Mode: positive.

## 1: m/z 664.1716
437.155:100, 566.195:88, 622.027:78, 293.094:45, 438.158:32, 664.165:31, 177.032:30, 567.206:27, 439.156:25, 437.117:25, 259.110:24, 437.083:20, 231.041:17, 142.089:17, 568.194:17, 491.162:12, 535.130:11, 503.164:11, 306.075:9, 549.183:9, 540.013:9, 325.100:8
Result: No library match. No confident formula. Neutral losses: H3PO4 to 566.195, C5H7NO3 to 535.130. Observed at 146 s.

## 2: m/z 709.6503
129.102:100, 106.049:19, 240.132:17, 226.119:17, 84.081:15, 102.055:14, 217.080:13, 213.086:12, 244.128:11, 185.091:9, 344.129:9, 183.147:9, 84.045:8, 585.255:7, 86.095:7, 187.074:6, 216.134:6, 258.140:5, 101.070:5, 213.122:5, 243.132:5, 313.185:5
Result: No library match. No confident formula. Low-mass fragments fit 106.049 C3H8NO3+, 102.055 C4H8NO2+, 101.070 C4H9N2O+, 86.095 C5H12N+, 84.081 C5H10N+, 84.045 C4H6NO+. Observed at 231 s.

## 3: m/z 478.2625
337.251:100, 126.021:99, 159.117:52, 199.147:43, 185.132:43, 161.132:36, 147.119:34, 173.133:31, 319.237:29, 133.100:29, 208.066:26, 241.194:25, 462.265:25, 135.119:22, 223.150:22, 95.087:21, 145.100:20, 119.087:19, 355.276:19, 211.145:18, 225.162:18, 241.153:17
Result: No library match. No confident formula. Low-mass fragments fit 173.133 C13H17+, 161.132 C12H17+, 145.100 C11H13+, 133.100 C10H13+. Observed at 250 s.

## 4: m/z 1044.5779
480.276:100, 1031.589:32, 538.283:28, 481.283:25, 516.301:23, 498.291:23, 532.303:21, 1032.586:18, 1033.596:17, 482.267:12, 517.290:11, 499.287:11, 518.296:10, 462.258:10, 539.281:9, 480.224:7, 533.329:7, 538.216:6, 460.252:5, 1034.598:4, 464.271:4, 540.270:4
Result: Best ion formula, uncertain: C52H90N3O14S2+. Another ion of the same compound would help confirm this. Observed at 257 s.

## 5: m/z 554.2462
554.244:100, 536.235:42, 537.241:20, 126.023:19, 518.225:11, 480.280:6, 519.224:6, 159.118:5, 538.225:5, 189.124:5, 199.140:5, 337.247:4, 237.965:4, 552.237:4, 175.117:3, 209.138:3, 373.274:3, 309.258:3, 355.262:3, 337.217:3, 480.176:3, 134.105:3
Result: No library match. Ranked ion formulas (unconfirmed): C27H35F3N3O6+ 0.11. Neutral losses: H2O to 536.235, 2 H2O to 518.225. Observed at 257 s.

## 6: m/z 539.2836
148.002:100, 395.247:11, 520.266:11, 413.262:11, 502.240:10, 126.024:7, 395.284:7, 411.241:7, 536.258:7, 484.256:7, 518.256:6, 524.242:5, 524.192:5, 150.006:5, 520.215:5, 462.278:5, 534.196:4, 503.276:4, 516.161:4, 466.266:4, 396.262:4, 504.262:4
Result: Best ion formula, uncertain: C26H45NNaO7S+. What was isolated is the M+1 isotope of that ion. Observed at 260 s.

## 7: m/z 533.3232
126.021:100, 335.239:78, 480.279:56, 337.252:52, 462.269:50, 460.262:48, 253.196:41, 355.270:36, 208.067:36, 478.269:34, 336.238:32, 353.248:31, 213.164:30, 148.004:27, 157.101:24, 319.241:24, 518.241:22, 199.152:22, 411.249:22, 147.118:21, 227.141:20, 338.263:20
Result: Likely formula C26H45NO7S ([M+NH4]+, ion C26H49N2O7S+). Likely class: Steroids and steroid derivatives. Observed at 261 s.
Fragment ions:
  147.118 C8H19S+
  157.101 C12H13+
  213.164 C16H21+
  227.141 C16H19O+
  253.196 C16H29S+
  336.238 C16H34NO6+
  353.248 C21H37O2S+
  480.279 C26H42NO5S+
Candidates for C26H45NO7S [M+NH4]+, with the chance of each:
  10% CC(CCC(=O)NCCS(=O)(=O)O)C1CCC2C3(O)CCC4CC(O)CCC4(C)C3CC(O)C12C
  6% taurohyocholic acid, CC(CCC(=O)NCCS(=O)(=O)O)C1CCC2C3C(O)C(O)C4CC(O)CCC4(C)C3CCC12C
  4% CC(CCC(=O)NCCS(=O)(=O)O)C1CCC2(O)C3C(O)CC4CC(O)CCC4(C)C3CCC12C
  4% CC(CCC(=O)NCCS(=O)(=O)O)C1C(O)CC2C3C(O)CC4CC(O)CCC4(C)C3CCC21C
  76% not listed

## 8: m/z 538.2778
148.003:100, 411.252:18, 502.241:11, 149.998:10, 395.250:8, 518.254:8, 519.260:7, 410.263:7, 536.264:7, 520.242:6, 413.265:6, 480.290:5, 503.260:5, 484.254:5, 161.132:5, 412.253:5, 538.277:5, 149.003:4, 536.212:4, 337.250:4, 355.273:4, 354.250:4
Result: Best ion formula, uncertain: C26H45NNaO7S+. Observed at 262 s.
Fragment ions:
  148.003 C2H7NNaO3S+
  149.003 C6H6NaOS+
  149.998 C5H5NNaOS+
  161.132 C12H17+
  480.290 C24H43NNaO7+
  538.277 C26H45NNaO7S+ precursor

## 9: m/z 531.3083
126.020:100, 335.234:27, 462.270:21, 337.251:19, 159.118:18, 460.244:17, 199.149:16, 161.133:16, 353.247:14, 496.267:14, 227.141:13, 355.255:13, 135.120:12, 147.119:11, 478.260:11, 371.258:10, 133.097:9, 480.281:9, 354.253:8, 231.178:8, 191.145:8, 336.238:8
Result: Best ion formula, uncertain: C26H47N2O7S+. Observed at 264 s.
Fragment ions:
  133.097 C5H13N2O2+
  147.119 C8H19S+
  159.118 C9H19S+
  191.145 C10H23OS+
  199.149 C15H19+
  227.141 C16H19O+
  355.255 C19H35N2O4+
  460.244 C23H40O7S+•
  478.260 C26H40NO5S+
  496.267 C26H42NO6S+
Candidates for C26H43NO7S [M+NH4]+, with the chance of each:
  14% CC(CCC(=O)NCCS(=O)(=O)O)C1CCC2C3C(=O)C(O)C4CC(O)CCC4(C)C3CCC12C (in silico)
  86% not listed

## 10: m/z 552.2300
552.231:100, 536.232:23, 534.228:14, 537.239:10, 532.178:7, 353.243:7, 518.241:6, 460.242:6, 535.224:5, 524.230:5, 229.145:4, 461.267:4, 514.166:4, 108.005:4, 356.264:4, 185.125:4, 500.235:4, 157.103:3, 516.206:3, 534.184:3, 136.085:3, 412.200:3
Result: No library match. No confident formula. Neutral losses: CO to 524.230, H2S to 518.241, 2 H2O to 516.206. Observed at 266 s.

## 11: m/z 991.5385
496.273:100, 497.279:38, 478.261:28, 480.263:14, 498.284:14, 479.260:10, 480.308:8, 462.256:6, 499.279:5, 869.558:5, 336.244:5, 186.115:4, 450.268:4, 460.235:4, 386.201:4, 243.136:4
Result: Best ion formula, uncertain: C52H83N2O12S2+. Another ion of the same compound would help confirm this. Observed at 266 s.
Fragment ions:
  480.308 C30H42NO4+
  869.558 C51H81O9S+

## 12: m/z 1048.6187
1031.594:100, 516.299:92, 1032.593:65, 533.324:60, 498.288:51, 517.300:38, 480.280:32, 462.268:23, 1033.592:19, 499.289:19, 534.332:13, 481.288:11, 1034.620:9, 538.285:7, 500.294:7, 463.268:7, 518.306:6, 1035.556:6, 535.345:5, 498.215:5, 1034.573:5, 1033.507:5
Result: Composition C52H94N3O14S2+; not identified further. Another ion of the same compound would help confirm this. Observed at 279 s.
Fragment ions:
  1032.593 C52H92N2O14S2+•
  1033.592 C51H91N3O14S2+•

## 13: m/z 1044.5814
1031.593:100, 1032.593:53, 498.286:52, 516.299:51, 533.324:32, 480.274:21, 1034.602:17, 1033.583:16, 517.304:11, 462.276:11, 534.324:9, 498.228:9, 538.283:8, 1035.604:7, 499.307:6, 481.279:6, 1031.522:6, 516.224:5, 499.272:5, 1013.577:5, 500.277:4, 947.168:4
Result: Best ion formula, uncertain: C52H90N3O14S2+. Another ion of the same compound would help confirm this. Observed at 279 s.

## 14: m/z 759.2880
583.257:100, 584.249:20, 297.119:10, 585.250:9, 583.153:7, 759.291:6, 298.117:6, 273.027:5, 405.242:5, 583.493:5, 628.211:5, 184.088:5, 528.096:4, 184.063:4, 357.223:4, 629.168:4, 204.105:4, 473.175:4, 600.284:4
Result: Composition C39H43N4O12+; not identified further. A better scan would help confirm this. Observed at 296 s.

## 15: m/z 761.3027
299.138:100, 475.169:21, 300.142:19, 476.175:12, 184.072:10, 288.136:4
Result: Tentatively Bilirubin glucuronide, C=CC1=C(C)C(=Cc2[nH]c(Cc3[nH]c(C=C4NC(=O)C(C)=C4C=C)c(C)c3CCC(=O)O)c(CCC(=O)OC3OC(C(=O)O)C(O)C(O)C3O)c2C)NC1=O or a related isomer (C39H44N4O12, [M+H]+). Observed at 342 s.
Fragment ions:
  288.136 C20H18NO+
  299.138 C17H19N2O3+
  475.169 C23H27N2O9+
  476.175 C20H30NO12+
Candidates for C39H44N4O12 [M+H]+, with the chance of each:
  23% Bilirubin glucuronide, C=CC1=C(C)C(=Cc2[nH]c(Cc3[nH]c(C=C4NC(=O)C(C)=C4C=C)c(C)c3CCC(=O)O)c(CCC(=O)OC3OC(C(=O)O)C(O)C(O)C3O)c2C)NC1=O
  21% mono(glucosyluronic acid)bilirubin, C=CC1=C(C)C(=Cc2[nH]c(Cc3[nH]c(C=C4NC(=O)C(C)=C4C=C)c(C)c3CCC(=O)OC3OC(C(=O)O)C(O)C(O)C3O)c(CCC(=O)O)c2C)NC1=O
  3% C=CC1=C(C)C(=Cc2[nH]c(Cc3[nH]c(C=C4NC(=O)C(C)=C4C=C)c(C)c3CCC(=O)O)c(CCC(=O)OC3C(O)C(O)OC(C(=O)O)C3O)c2C)NC1=O
  3% C=CC1=C(C)C(=Cc2[nH]c(Cc3[nH]c(C=C4NC(=O)C(C)=C4C=C)c(C)c3CCC(=O)O)c(CCC(=O)OC3C(O)OC(C(=O)O)C(O)C3O)c2C)NC1=O
  50% not listed

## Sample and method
Sample origin: Mus musculus
MS platform: maXis
Preparation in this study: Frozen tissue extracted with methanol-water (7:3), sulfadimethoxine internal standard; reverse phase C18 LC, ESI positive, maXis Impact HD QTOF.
Sample: health: healthy; extract: methanol-water (7:3); material: gall bladder; treatment: gavage of Taurocholic acid; method: C18 reverse phase, ESI positive, maXis Impact HD; background: antibiotic treated (ampicillin, vancomycin, neomycin, metronidazole)
Data set: Antibiotic Mice All Tissue
